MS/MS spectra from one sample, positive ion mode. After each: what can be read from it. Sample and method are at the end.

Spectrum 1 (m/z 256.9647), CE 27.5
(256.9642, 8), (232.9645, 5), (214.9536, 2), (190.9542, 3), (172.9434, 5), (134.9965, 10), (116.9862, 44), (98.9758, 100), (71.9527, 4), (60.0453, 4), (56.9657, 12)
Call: Reads as inorganic or metal-containing ion. (p = 0.80).

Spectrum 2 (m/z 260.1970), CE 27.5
(260.1969, 16) C12H26N3O3+ (precursor), (243.1704, 7) C12H23N2O3+, (147.1129, 10) C6H15N2O2+, (147.0765, 7) C5H11N2O3+, (130.0865, 6) C6H12NO2+, (130.0501, 6) C5H8NO3+, (129.1024, 14) C6H13N2O+, (101.1079, 2), (98.0322, 3), (97.0289, 5) C5H5O2+, (86.0971, 18) C5H12N+, (84.0815, 100) C5H10N+, (84.0451, 5) C4H6NO+, (56.0503, 3)
Call: Tentatively H-Lys-Leu-OH, CC(C)CC(NC(=O)C(N)CCCCN)C(=O)O or a related isomer (C12H25N3O3, [M+H]+). Class: Carboxylic acids and derivatives. (p = 0.56).
Possible structures for C12H25N3O3 [M+H]+ (probability): H-Lys-Leu-OH, CC(C)CC(NC(=O)C(N)CCCCN)C(=O)O, p=0.56; Lysyl-Isoleucine, CCC(C)C(NC(=O)C(N)CCCCN)C(=O)O, p=0.04; something else, p=0.40

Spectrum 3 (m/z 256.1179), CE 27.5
(256.1180, 8) C12H18NO5+ (precursor), (177.0547, 5) C10H9O3+, (137.0598, 9) C8H9O2+, (133.0493, 3), (124.0395, 79) C6H6NO2+, (90.0555, 8) C3H8NO2+, (85.0291, 3), (73.0292, 3), (72.0451, 3), (69.0344, 2), (60.0453, 100) C2H6NO+, (57.0343, 3), (56.0504, 2), (55.0187, 2)
Call: Tentatively COc1cc(C2NC(CO)C(O)C2O)ccc1O (C12H17NO5, [M+H]+). (p = 0.58).
Possible structures for C12H17NO5 [M+H]+ (probability): COc1cc(C2NC(CO)C(O)C2O)ccc1O, p=0.58; Radicamine a, COc1ccc(C2NC(CO)C(O)C2O)cc1O, p=0.04; something else, p=0.38

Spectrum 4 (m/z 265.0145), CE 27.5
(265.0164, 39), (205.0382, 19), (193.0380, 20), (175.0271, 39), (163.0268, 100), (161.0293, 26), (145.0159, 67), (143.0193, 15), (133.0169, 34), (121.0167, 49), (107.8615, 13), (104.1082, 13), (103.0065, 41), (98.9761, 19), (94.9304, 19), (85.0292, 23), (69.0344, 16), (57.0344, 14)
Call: Tentative formulas, best first: C9H11Cl2N2O3+ (63% of fragment height).

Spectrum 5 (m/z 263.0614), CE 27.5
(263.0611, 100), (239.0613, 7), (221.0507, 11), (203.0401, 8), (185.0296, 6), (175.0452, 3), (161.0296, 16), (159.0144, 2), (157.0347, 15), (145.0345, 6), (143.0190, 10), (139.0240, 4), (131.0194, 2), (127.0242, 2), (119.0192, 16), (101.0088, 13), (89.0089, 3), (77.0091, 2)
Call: Losses from the precursor: C2H2O to 221.0507, C2H4O2 to 203.0401, C5H8O4 to 131.0194, C6H10O5 to 101.0088.

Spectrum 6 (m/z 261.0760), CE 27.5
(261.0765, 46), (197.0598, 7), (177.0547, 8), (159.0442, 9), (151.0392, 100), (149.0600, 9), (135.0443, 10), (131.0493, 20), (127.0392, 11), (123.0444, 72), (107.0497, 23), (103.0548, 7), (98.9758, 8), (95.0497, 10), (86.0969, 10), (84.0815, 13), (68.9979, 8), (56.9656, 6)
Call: By mass alone: 127.0392 C6H7O3+, 123.0444 C7H7O2+, 107.0497 C7H7O+, 103.0548 C8H7+, 95.0497 C6H7O+, 86.0969 C5H12N+, 84.0815 C5H10N+.

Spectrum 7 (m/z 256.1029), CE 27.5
(232.9639, 2), (189.0397, 3), (177.0548, 5), (153.0580, 3), (137.0598, 11), (134.9967, 6), (124.0396, 36) C6H6NO2+, (116.9863, 20), (98.9759, 46), (97.0288, 4) C5H5O2+, (90.0556, 7) C3H8NO2+, (85.0291, 6) C4H5O2+, (73.0293, 3), (72.0452, 4), (69.0342, 3), (60.0453, 100) C2H6NO+, (57.0343, 4), (56.9656, 9)
Call: Best ion formula, uncertain: C8H18NO8+. (p = 0.59).

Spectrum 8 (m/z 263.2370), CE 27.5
(263.2371, 60) C18H31O+ (precursor), (245.2264, 25) C18H29+, (133.1013, 16) C10H13+, (123.1170, 18) C9H15+, (121.1014, 16) C9H13+, (119.0859, 11) C9H11+, (109.1016, 42) C8H13+, (107.0860, 14) C8H11+, (105.0704, 12) C8H9+, (95.0861, 91) C7H11+, (93.0704, 24) C7H9+, (91.0548, 16) C7H7+, (83.0862, 12) C6H11+, (81.0706, 100) C6H9+, (79.0549, 23) C6H7+, (69.0707, 16) C5H9+, (67.0551, 85) C5H7+, (55.0551, 16) C4H7+
Call: The ion is C18H31O+. Class: Fatty Acyls. (p = 1.00).

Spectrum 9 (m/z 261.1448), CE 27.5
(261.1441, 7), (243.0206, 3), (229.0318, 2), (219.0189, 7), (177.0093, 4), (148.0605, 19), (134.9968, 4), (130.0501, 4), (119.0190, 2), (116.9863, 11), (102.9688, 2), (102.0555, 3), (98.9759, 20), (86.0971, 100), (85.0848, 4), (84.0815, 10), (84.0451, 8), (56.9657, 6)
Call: By mass alone: 86.0971 C5H12N+, 84.0815 C5H10N+, 84.0451 C4H6NO+. Commonly read as 86.0971 (leucine or isoleucine immonium), though other structures fit. Tentative formulas, best first: C11H21N2O5+ (45% of fragment height). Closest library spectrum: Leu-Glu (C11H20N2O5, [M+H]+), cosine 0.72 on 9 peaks; too weak to name it.

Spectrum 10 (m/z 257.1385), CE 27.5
(183.1024, 4) C10H15O3+, (175.0758, 4), (165.0912, 23) C10H13O2+, (163.0752, 3), (138.0638, 2), (137.0598, 100) C8H9O2+, (133.0649, 48) C9H9O+, (122.0365, 4), (116.9863, 3), (107.0496, 2), (105.0703, 33) C8H9+, (103.0547, 4), (98.9759, 6), (79.0550, 5) C6H7+, (75.0448, 2), (57.0344, 5) C3H5O+, (55.0187, 2)
Call: Tentatively 2-[4-(3-Hydroxypropyl)-2-methoxyphenoxy]-1,3-propanediol, COc1cc(CCCO)ccc1OC(CO)CO (C13H20O5, [M+H]+). Class: Phenol ethers. (p = 0.64).
Possible structures for C13H20O5 [M+H]+ (probability): 2-[4-(3-Hydroxypropyl)-2-methoxyphenoxy]-1,3-propanediol, COc1cc(CCCO)ccc1OC(CO)CO, p=0.64; something else, p=0.36

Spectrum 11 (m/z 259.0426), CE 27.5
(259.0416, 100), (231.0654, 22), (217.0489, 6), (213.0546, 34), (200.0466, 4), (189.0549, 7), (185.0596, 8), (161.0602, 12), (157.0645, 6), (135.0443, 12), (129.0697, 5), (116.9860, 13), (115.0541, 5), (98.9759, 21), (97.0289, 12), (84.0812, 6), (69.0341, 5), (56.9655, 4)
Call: By mass alone: 129.0697 C10H9+, 115.0541 C9H7+, 97.0289 C5H5O2+, 69.0341 C4H5O+.

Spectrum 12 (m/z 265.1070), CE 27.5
(265.1083, 39) C14H17O5+ (precursor), (247.0965, 67) C14H15O4+, (219.1011, 39), (218.0942, 33) C13H14O3+•, (205.0859, 98) C12H13O3+, (190.0620, 28) C11H10O3+•, (187.0753, 71) C12H11O2+, (173.0601, 69) C11H9O2+, (167.0704, 52) C9H11O3+, (159.0806, 56) C11H11O+, (145.0647, 55) C10H9O+, (144.0573, 38) C10H8O+•, (141.0697, 25) C11H9+, (131.0855, 31) C10H11+, (122.0715, 100), (117.0704, 37) C9H9+, (115.0543, 40) C9H7+, (107.0496, 28) C7H7O+
Call: The ion is C14H17O5+. (p = 0.99).
Possible structures for C14H18O6 [M+H-H2O]+ (probability): COc1cc(C2OCC3C(O)OCC23)cc(OC)c1O, p=0.21; something else, p=0.79

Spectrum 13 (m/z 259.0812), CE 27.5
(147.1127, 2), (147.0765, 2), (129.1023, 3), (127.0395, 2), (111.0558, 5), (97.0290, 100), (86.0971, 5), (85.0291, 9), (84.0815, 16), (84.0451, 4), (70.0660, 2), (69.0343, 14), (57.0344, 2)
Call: Losses from the precursor: C6H10O5 to 97.0290. By mass alone: 97.0290 C5H5O2+, 85.0291 C4H5O2+, 84.0815 C5H10N+. Commonly read as 84.0815 (lysine or pipecolate immonium), though other structures fit.

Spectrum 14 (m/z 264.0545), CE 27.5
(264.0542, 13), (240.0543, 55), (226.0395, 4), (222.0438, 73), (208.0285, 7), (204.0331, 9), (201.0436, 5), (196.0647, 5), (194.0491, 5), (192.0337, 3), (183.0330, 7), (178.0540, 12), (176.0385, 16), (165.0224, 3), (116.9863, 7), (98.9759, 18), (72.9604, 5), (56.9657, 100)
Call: Reads as calcium adduct ion (CaC11H14NO4+). (p = 0.88).

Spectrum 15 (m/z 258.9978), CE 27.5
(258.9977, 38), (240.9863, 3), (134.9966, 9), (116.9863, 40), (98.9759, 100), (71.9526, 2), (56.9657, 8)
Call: Reads as inorganic or metal-containing ion. (p = 0.80).

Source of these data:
Species named by the depositors: Platycodon grandiflorus
Mass spectrometer: Q Exactive
Title: Reference metabolome of Platycodon grandiflorus, several tissues, redundant spectra removed
